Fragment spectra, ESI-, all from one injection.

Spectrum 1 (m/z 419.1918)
strong (>30%): 99.753 59.014 [C2H3O2-]
Assignment: Ion formula C19H31O10-; adduct and structure open. Another ion of the same compound would help confirm this. The spectrum may be mixed. Elutes at 29 s. Collision energy 30.

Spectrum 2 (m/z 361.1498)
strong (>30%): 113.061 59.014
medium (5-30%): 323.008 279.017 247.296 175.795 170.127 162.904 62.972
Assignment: Tentative composition C16H25O9-. Some main peaks are unassigned, so the spectrum may be mixed. The spectrum may be mixed. Elutes at 29 s. Collision energy 30.

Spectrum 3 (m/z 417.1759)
strong (>30%): 59.014 [C2H3O2-]
medium (5-30%): 388.449 203.828 174.215
Assignment: Tentative composition C19H29O10-. The spectrum may be mixed. Elutes at 31 s. Collision energy 30.

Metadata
Organism or sample type: Caenorhabditis elegans
MS platform: Thermo Orbitrap ID-X Tribrid
This injection: method: negative mode lipidomics, C18; medium: NGM plates with OP50, 51 mM NaCl; genotype: wild type; material: whole worms (day 1 adults); time: day 1 adult; sample source: C.Elegans tissue
Dataset: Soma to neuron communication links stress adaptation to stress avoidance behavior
